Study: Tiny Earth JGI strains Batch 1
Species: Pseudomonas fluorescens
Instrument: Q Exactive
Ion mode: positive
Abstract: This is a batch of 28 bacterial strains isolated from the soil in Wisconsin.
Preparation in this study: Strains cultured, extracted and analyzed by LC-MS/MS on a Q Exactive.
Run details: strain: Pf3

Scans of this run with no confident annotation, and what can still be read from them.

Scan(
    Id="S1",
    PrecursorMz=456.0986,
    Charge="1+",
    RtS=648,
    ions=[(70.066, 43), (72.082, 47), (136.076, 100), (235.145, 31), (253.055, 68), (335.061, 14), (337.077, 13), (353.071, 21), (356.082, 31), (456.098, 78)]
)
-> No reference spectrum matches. No formula scored well. By mass alone: 136.076 C8H10NO+.

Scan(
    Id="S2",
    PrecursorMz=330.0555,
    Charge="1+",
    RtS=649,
    ions=[(70.066, 4), (129.996, 5, "C4H4NO2S+"), (141.012, 33, "C5H5N2OS+ (C10H7NO3 lost)"), (144.045, 100, "C9H6NO+ from *C(=O)c1c[nH]c2ccccc12"), (169.007, 7, "C6H5N2O2S+ (C9H7NO2 lost)"), (187.018, 9), (273.034, 20, "C13H9N2O3S+ (C2H3NO lost)"), (284.049, 13, "C14H10N3O2S+ (CH2O2 lost)"), (297.993, 19), (330.055, 9, "C15H12N3O4S+ (precursor)")]
)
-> [M+H]+ of C15H11N3O4S, probably Indolokine A3, O=C(O)CNC(=O)c1csc(C(=O)c2c[nH]c3ccccc23)n1. Likely class: Carboxylic acids and derivatives.
Chance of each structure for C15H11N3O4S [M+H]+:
- Indolokine A3, O=C(O)CNC(=O)c1csc(C(=O)c2c[nH]c3ccccc23)n1 0.78
- something else 0.22

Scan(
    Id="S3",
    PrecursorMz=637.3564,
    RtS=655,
    ions=[(70.066, 100, "C4H8N+"), (71.069, 5), (86.097, 6, "C5H12N+"), (120.081, 7, "C8H10N+"), (159.077, 6, "C6H11N2O3+"), (167.082, 12, "C8H11N2O2+"), (185.092, 7, "C8H13N2O3+"), (212.103, 11, "C9H14N3O3+"), (229.155, 50, "C11H21N2O3+"), (230.159, 8)]
)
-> Likely formula C30H48N6O9 ([M+H]+, ion C30H49N6O9+). Likely class: Polypeptides. A better scan would help confirm this.
Chance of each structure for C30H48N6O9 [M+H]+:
- CCC(C)C(NC(=O)C1CCCN1C(=O)C1CCCN1C(=O)C(NC(=O)C1CCC(=O)N1)C(C)C)C(=O)NC(C(=O)O)C(C)O (in silico) 0.06
- CC(C)CC(NC(=O)C1CCCN1C(=O)C1CCCN1C(=O)C(NC(=O)C1CCC(=O)N1)C(C)C)C(=O)NC(C(=O)O)C(C)O (in silico) 0.05
- something else 0.89

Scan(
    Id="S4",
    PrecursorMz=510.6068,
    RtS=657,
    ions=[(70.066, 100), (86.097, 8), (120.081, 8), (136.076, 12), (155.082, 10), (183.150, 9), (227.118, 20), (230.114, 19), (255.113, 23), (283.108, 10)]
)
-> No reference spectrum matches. No formula scored well. By mass alone: 155.082 C7H11N2O2+, 136.076 C8H10NO+, 120.081 C8H10N+, 86.097 C5H12N+.

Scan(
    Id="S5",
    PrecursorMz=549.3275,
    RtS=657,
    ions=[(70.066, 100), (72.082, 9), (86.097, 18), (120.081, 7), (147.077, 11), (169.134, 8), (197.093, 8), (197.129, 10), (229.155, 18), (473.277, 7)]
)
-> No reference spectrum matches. No formula scored well. By mass alone: 169.134 C9H17N2O+, 147.077 C5H11N2O3+, 120.081 C8H10N+, 86.097 C5H12N+.

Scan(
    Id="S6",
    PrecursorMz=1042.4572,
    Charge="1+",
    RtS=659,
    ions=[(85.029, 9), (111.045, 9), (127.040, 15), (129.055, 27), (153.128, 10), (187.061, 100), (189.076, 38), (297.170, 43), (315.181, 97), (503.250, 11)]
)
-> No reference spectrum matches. No formula scored well. By mass alone: 153.128 C10H17O+, 129.055 C6H9O3+, 127.040 C6H7O3+, 111.045 C6H7O2+, 85.029 C4H5O2+.

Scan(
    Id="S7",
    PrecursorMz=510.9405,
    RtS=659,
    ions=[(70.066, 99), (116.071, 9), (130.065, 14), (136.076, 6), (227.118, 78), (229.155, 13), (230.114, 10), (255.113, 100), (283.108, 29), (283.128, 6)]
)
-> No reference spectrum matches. No formula scored well. By mass alone: 136.076 C8H10NO+, 130.065 C9H8N+, 116.071 C5H10NO2+.

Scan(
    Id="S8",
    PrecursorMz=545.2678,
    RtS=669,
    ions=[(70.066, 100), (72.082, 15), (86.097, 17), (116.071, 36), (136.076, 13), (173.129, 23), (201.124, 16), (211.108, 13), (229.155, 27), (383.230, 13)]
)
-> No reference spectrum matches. No formula scored well. By mass alone: 173.129 C8H17N2O2+, 136.076 C8H10NO+, 116.071 C5H10NO2+, 86.097 C5H12N+.

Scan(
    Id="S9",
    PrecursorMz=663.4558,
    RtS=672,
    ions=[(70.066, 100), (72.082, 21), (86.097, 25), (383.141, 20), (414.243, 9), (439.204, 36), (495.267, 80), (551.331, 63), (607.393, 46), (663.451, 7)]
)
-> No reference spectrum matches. No formula scored well. Precursor loses C4H8 to 607.393. By mass alone: 86.097 C5H12N+.

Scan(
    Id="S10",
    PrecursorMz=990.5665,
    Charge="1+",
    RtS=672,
    ions=[(68.902, 4), (70.066, 14, "C4H8N+"), (373.127, 4), (383.131, 4), (446.276, 5), (686.384, 14), (833.455, 22, "C41H62N8NaO9+ (C8H15NO2 lost)"), (877.480, 7, "C43H66N8NaO10+ (C6H11NO lost)"), (946.537, 36), (990.566, 100, "C49H77N9NaO11+ (precursor)")]
)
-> Ion formula probably C49H77N9NaO11+. Likely class: Polypeptides.

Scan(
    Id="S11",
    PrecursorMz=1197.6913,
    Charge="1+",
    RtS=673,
    ions=[(169.134, 10, "C9H17N2O+"), (197.129, 11, "C10H17N2O2+"), (245.129, 4, "C14H17N2O2+"), (296.198, 12, "C15H26N3O3+"), (376.223, 10), (395.268, 6, "C21H31N8+"), (473.277, 100), (496.315, 5), (707.408, 12), (725.419, 18)]
)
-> Ion formula probably C58H93N12O15+.

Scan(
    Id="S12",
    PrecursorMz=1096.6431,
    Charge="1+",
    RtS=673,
    ions=[(120.081, 5, "C8H10N+"), (169.134, 17, "C9H17N2O+"), (197.129, 23, "C10H17N2O2+"), (217.133, 12, "C13H17N2O+"), (279.170, 6), (296.197, 17, "C15H26N3O3+"), (376.224, 14, "C20H30N3O4+"), (473.277, 100), (606.362, 14), (624.371, 18)]
)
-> Ion formula probably C54H86N11O13+.

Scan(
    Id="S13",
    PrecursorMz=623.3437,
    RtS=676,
    ions=[(70.066, 100, "C4H8N+"), (72.082, 31, "C4H10N+"), (86.097, 11, "C5H12N+"), (171.150, 20, "C9H19N2O+"), (183.150, 6, "C10H19N2O+"), (199.145, 20, "C10H19N2O2+"), (212.103, 11, "C9H14N3O3+"), (229.155, 49, "C11H21N2O3+"), (474.746, 16)]
)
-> Ion formula probably C29H47N6O9+. A better scan would help confirm this.

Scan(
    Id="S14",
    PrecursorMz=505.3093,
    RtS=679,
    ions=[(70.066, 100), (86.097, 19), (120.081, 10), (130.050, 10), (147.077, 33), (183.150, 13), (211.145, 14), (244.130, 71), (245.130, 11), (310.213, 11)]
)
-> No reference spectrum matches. No formula scored well. By mass alone: 147.077 C5H11N2O3+, 130.050 C5H8NO3+, 120.081 C8H10N+, 86.097 C5H12N+.

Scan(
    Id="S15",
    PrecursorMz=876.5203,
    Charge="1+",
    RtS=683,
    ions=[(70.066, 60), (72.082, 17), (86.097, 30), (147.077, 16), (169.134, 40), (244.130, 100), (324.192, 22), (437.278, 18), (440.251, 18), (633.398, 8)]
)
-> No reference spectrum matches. No formula scored well. By mass alone: 169.134 C9H17N2O+, 147.077 C5H11N2O3+, 86.097 C5H12N+.
